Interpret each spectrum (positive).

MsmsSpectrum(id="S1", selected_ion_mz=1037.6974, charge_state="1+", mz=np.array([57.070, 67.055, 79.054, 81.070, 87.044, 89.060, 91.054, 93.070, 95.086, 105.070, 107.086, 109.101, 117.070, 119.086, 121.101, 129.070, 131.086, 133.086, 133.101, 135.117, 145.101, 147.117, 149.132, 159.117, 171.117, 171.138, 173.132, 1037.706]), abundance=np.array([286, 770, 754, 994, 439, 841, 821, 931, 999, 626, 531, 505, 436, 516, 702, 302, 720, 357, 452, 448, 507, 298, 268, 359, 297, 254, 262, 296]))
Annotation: By mass alone: 173.132 C13H17+, 171.117 C13H15+, 159.117 C12H15+, 149.132 C11H17+, 147.117 C11H15+, 145.101 C11H13+, 135.117 C10H15+, 131.086 C10H11+, 129.070 C10H9+, 121.101 C9H13+, 119.086 C9H11+, 117.070 C9H9+, 109.101 C8H13+, 107.086 C8H11+, 105.070 C8H9+, 95.086 C7H11+, 93.070 C7H9+, 91.054 C7H7+, 89.060 C4H9O2+, 87.044 C4H7O2+, 81.070 C6H9+, 79.054 C6H7+, 67.055 C5H7+, 57.070 C4H9+. RT 8.8 min.

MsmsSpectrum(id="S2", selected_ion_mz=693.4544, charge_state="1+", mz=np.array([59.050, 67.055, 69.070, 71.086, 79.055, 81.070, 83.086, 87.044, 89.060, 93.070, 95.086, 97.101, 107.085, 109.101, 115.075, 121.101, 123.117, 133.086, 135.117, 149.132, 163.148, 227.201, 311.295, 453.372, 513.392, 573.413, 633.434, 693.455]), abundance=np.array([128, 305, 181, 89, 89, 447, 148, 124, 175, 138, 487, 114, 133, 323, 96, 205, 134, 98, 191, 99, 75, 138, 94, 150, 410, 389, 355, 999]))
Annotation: Ion C37H66NaO10+, likely [M+Na]+ of C37H66O10; structure open. RT 8.8 min.
Assigned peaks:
m/z 693.455 C37H66NaO10+ (precursor)
m/z 633.434 C35H62NaO8+ (loss of C2H4O2)
m/z 513.392 C31H54NaO4+ (loss of C6H12O6)
m/z 453.372 C29H50NaO2+
m/z 311.295 C20H39O2+
m/z 227.201 C14H27O2+
m/z 163.148 C12H19+
m/z 149.132 C11H17+
m/z 135.117 C10H15+
m/z 123.117 C9H15+
m/z 121.101 C9H13+
m/z 115.075 C6H11O2+
m/z 109.101 C8H13+
m/z 107.085 C8H11+
m/z 97.101 C7H13+
m/z 95.086 C7H11+
m/z 93.070 C7H9+
m/z 87.044 C4H7O2+
m/z 83.086 C6H11+
m/z 81.070 C6H9+
m/z 79.055 C6H7+
m/z 71.086 C5H11+
m/z 69.070 C5H9+
m/z 67.055 C5H7+
m/z 59.050 C3H7O+

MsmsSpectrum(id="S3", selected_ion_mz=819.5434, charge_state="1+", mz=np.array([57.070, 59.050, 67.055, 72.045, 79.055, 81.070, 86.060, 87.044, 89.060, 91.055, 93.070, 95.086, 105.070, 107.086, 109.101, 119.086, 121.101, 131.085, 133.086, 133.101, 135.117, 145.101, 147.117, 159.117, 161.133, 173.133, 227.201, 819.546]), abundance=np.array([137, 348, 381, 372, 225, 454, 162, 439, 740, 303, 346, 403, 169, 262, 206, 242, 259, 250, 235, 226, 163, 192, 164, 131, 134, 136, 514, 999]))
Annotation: By mass alone: 173.133 C13H17+, 161.133 C12H17+, 159.117 C12H15+, 147.117 C11H15+, 145.101 C11H13+, 135.117 C10H15+, 131.085 C10H11+, 121.101 C9H13+, 119.086 C9H11+, 109.101 C8H13+, 107.086 C8H11+, 105.070 C8H9+, 95.086 C7H11+, 93.070 C7H9+, 91.055 C7H7+, 89.060 C4H9O2+, 87.044 C4H7O2+, 86.060 C4H8NO+, 81.070 C6H9+, 79.055 C6H7+, 72.045 C3H6NO+, 67.055 C5H7+, 59.050 C3H7O+, 57.070 C4H9+. RT 8.8 min.

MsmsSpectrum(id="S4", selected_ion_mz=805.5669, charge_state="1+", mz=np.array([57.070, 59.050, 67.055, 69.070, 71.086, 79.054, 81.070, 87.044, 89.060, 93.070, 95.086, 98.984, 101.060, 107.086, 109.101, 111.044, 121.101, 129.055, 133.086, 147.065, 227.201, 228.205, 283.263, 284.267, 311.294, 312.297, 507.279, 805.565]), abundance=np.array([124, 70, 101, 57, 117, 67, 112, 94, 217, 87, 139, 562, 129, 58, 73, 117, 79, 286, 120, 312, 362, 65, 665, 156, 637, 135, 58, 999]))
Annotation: By mass alone: 147.065 C6H11O4+, 129.055 C6H9O3+, 121.101 C9H13+, 111.044 C6H7O2+, 109.101 C8H13+, 107.086 C8H11+, 101.060 C5H9O2+, 95.086 C7H11+, 93.070 C7H9+, 89.060 C4H9O2+, 87.044 C4H7O2+, 81.070 C6H9+, 79.054 C6H7+, 71.086 C5H11+, 69.070 C5H9+, 67.055 C5H7+, 59.050 C3H7O+, 57.070 C4H9+. RT 8.8 min.

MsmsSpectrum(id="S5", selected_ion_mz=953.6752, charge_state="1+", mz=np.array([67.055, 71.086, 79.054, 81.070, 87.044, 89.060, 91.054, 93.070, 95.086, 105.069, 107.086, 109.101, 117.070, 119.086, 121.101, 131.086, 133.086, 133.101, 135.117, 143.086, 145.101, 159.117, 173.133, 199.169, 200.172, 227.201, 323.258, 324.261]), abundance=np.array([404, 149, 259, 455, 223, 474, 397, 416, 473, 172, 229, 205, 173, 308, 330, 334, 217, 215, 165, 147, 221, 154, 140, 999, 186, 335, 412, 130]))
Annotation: Ion C48H98NaO16+, likely [M+Na]+ of C48H98O16; structure open. This ion alone may not settle the call. RT 8.8 min.
Assigned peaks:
m/z 323.258 C20H35O3+
m/z 227.201 C14H27O2+
m/z 199.169 C12H23O2+
m/z 173.133 C13H17+
m/z 159.117 C12H15+
m/z 145.101 C11H13+
m/z 143.086 C11H11+
m/z 135.117 C10H15+
m/z 131.086 C10H11+
m/z 121.101 C9H13+
m/z 119.086 C9H11+
m/z 117.070 C9H9+
m/z 109.101 C8H13+
m/z 107.086 C8H11+
m/z 105.069 C8H9+
m/z 95.086 C7H11+
m/z 93.070 C7H9+
m/z 91.054 C7H7+
m/z 89.060 C4H9O2+
m/z 87.044 C4H7O2+
m/z 81.070 C6H9+
m/z 79.054 C6H7+
m/z 71.086 C5H11+
m/z 67.055 C5H7+

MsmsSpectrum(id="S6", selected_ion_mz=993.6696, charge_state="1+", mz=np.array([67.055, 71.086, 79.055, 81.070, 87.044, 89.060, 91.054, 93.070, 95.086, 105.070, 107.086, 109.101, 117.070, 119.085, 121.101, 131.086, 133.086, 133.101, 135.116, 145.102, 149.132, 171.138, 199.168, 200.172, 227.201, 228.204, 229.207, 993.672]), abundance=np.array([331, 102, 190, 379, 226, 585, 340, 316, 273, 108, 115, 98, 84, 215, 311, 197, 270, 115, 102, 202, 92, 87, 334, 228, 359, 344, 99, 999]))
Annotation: Ion C50H98NaO17+, likely [M+Na]+ of C50H98O17; structure open. This ion alone may not settle the call. RT 8.8 min.
Assigned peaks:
m/z 993.672 C50H98NaO17+ (precursor)
m/z 227.201 C14H27O2+
m/z 199.168 C12H23O2+
m/z 171.138 C10H19O2+
m/z 149.132 C11H17+
m/z 145.102 C11H13+
m/z 135.116 C10H15+
m/z 131.086 C10H11+
m/z 121.101 C9H13+
m/z 119.085 C9H11+
m/z 117.070 C9H9+
m/z 109.101 C8H13+
m/z 107.086 C8H11+
m/z 105.070 C8H9+
m/z 95.086 C7H11+
m/z 93.070 C7H9+
m/z 91.054 C7H7+
m/z 89.060 C4H9O2+
m/z 87.044 C4H7O2+
m/z 81.070 C6H9+
m/z 79.055 C6H7+
m/z 71.086 C5H11+
m/z 67.055 C5H7+

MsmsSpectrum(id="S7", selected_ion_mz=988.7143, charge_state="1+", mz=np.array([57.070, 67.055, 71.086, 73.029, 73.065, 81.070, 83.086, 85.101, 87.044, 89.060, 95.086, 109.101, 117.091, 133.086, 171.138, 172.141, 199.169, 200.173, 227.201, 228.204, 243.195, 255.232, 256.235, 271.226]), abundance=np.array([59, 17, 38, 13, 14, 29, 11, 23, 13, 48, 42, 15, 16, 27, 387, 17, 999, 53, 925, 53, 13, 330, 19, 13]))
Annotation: Ion C50H102NO17+, likely [M+NH4]+ of C50H98O17; structure open. RT 8.8 min.
Assigned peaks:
m/z 255.232 C16H31O2+
m/z 227.201 C14H27O2+
m/z 199.169 C12H23O2+
m/z 171.138 C10H19O2+
m/z 95.086 C7H11+
m/z 89.060 C4H9O2+
m/z 57.070 C4H9+
Chance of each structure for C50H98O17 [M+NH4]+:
CCCCCCCCCCCC(=O)OCCOCCOCCOCCOCCOCCOCCOCCOCCOCCOCCOCCOCCOCCOC(=O)CCCCCCCCC (in silico) (16%)
something else (84%)

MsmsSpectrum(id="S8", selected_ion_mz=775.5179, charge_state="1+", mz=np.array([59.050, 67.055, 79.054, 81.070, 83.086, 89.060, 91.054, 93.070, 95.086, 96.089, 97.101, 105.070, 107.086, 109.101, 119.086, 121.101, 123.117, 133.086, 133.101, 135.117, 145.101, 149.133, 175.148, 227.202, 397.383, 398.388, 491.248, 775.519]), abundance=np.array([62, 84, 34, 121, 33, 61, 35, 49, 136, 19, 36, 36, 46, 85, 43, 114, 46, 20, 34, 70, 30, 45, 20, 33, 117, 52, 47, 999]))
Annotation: By mass alone: 149.133 C11H17+, 145.101 C11H13+, 135.117 C10H15+, 123.117 C9H15+, 121.101 C9H13+, 119.086 C9H11+, 109.101 C8H13+, 107.086 C8H11+, 105.070 C8H9+, 97.101 C7H13+, 95.086 C7H11+, 93.070 C7H9+, 91.054 C7H7+, 89.060 C4H9O2+, 83.086 C6H11+, 81.070 C6H9+, 79.054 C6H7+, 67.055 C5H7+, 59.050 C3H7O+. RT 8.8 min.

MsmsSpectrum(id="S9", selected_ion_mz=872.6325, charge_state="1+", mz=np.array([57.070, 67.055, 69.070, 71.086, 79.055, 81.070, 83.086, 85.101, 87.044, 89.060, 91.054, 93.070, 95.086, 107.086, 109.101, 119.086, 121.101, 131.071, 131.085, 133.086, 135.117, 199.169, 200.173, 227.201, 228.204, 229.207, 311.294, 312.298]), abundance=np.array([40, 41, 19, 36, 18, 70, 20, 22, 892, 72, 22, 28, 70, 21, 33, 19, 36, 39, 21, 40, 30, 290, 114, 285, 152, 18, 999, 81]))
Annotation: Ion formula probably C44H90NO15+. RT 8.8 min.
Assigned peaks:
m/z 311.294 C20H39O2+
m/z 227.201 C14H27O2+
m/z 199.169 C12H23O2+
m/z 95.086 C7H11+
m/z 89.060 C4H9O2+
m/z 87.044 C4H7O2+
m/z 81.070 C6H9+
m/z 67.055 C5H7+
Chance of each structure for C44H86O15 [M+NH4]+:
CCCCCCCCCCCCCCCCCC(=O)OCCOCCOCCOCCOCCOCCOCCOCCOCCOCCOCCOCCOC(C)=O (43%)
something else (57%)

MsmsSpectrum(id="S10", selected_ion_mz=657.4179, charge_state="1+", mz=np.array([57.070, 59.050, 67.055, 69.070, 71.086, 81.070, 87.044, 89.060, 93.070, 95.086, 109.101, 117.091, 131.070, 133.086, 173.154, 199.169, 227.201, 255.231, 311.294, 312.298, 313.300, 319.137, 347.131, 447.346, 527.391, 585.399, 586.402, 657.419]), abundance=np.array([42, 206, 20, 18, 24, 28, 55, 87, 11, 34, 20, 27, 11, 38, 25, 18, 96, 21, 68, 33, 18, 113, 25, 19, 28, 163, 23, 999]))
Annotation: By mass alone: 173.154 C10H21O2+, 131.070 C6H11O3+, 117.091 C6H13O2+, 109.101 C8H13+, 95.086 C7H11+, 93.070 C7H9+, 89.060 C4H9O2+, 87.044 C4H7O2+, 81.070 C6H9+, 71.086 C5H11+, 69.070 C5H9+, 67.055 C5H7+, 59.050 C3H7O+, 57.070 C4H9+. Formula candidates: C33H62NaO11+ (93% of fragment height). RT 8.9 min.

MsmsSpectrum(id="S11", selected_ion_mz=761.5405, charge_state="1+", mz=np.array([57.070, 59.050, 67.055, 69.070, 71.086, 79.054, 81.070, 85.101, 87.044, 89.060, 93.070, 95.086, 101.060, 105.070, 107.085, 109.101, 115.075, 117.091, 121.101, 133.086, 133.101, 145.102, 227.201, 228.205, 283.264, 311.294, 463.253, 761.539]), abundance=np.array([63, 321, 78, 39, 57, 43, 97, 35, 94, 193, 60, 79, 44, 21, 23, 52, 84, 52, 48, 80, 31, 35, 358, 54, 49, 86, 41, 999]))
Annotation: By mass alone: 145.102 C11H13+, 121.101 C9H13+, 117.091 C6H13O2+, 115.075 C6H11O2+, 109.101 C8H13+, 107.085 C8H11+, 105.070 C8H9+, 101.060 C5H9O2+, 95.086 C7H11+, 93.070 C7H9+, 89.060 C4H9O2+, 87.044 C4H7O2+, 85.101 C6H13+, 81.070 C6H9+, 79.054 C6H7+, 71.086 C5H11+, 69.070 C5H9+, 67.055 C5H7+, 59.050 C3H7O+, 57.070 C4H9+. RT 8.9 min.

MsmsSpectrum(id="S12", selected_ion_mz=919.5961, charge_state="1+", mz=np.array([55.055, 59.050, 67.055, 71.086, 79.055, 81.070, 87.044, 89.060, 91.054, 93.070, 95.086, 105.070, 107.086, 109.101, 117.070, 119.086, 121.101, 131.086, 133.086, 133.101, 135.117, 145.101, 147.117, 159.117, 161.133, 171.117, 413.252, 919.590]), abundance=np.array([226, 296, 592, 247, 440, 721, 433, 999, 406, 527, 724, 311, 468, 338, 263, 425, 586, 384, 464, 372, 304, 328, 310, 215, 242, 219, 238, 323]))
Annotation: By mass alone: 171.117 C13H15+, 161.133 C12H17+, 159.117 C12H15+, 147.117 C11H15+, 145.101 C11H13+, 135.117 C10H15+, 131.086 C10H11+, 121.101 C9H13+, 119.086 C9H11+, 117.070 C9H9+, 109.101 C8H13+, 107.086 C8H11+, 105.070 C8H9+, 95.086 C7H11+, 93.070 C7H9+, 91.054 C7H7+, 89.060 C4H9O2+, 87.044 C4H7O2+, 81.070 C6H9+, 79.055 C6H7+, 71.086 C5H11+, 67.055 C5H7+, 59.050 C3H7O+, 55.055 C4H7+. RT 8.9 min.

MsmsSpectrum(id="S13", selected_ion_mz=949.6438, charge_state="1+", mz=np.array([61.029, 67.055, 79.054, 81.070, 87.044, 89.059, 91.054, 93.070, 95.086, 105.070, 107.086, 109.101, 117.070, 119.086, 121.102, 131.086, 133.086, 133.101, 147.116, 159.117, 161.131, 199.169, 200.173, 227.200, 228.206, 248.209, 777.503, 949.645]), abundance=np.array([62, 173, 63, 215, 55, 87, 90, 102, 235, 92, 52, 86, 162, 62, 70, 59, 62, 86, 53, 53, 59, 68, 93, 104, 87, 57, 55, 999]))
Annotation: Ion C48H94NaO16+, likely [M+Na]+ of C48H94O16; structure open. This ion alone may not settle the call. RT 8.9 min.
Assigned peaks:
m/z 949.645 C48H94NaO16+ (precursor)
m/z 227.200 C14H27O2+
m/z 199.169 C12H23O2+
m/z 159.117 C12H15+
m/z 147.116 C11H15+
m/z 131.086 C10H11+
m/z 121.102 C9H13+
m/z 119.086 C9H11+
m/z 117.070 C9H9+
m/z 109.101 C8H13+
m/z 107.086 C8H11+
m/z 105.070 C8H9+
m/z 95.086 C7H11+
m/z 93.070 C7H9+
m/z 91.054 C7H7+
m/z 89.059 C4H9O2+
m/z 87.044 C4H7O2+
m/z 81.070 C6H9+
m/z 79.054 C6H7+
m/z 67.055 C5H7+
m/z 61.029 C2H5O2+

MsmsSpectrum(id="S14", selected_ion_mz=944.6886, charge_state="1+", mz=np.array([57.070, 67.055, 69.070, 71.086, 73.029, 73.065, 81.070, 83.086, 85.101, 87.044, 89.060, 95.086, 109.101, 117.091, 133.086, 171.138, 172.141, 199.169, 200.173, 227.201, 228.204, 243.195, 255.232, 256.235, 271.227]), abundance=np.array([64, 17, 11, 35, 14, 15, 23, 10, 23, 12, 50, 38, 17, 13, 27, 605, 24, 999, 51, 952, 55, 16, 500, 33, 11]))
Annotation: Ion C48H98NO16+, likely [M+NH4]+ of C48H94O16; structure open. Likely class: Glycerolipids. RT 8.9 min.
Assigned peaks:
m/z 255.232 C16H31O2+
m/z 227.201 C14H27O2+
m/z 199.169 C12H23O2+
m/z 171.138 C10H19O2+
m/z 89.060 C4H9O2+
m/z 57.070 C4H9+
Chance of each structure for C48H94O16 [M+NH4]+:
CCCCCCCCCCCCCC(=O)OCCOCCOCCOCCOCCOCCOCCOCCOCCOCCOCCOCCOCCOC(=O)CCCCCCC (in silico) (11%)
CCCCCCCCCCCC(=O)OCCOCCOCCOCCOCCOCCOCCOCCOCCOCCOCCOCCOCCOC(=O)CCCCCCCCC (in silico) (10%)
something else (79%)

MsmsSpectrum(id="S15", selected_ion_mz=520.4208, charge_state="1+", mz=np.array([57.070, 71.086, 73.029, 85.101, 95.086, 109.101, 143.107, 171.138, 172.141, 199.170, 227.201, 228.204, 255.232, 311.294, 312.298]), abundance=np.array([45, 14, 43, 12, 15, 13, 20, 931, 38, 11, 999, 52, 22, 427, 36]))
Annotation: [M+NH4]+ of C28H54O7; a weak lead is CCCCCCCCCCCC(=O)OCCOCCOCCOCCOC(=O)CCCCCCC or something close to it. RT 8.9 min.
Assigned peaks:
m/z 311.294 C20H39O2+
m/z 227.201 C14H27O2+
m/z 171.138 C10H19O2+
m/z 73.029 C3H5O2+
m/z 57.070 C4H9+
Chance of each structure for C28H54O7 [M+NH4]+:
CCCCCCCCCCCC(=O)OCCOCCOCCOCCOC(=O)CCCCCCC (35%)
CCCCCCCCCCCC(=O)OCCOCCOCCOCCOC(=O)C(CC)CCCC (24%)
something else (41%)

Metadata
Sample origin: Homo sapiens
Mass spectrometer: Q Exactive
Study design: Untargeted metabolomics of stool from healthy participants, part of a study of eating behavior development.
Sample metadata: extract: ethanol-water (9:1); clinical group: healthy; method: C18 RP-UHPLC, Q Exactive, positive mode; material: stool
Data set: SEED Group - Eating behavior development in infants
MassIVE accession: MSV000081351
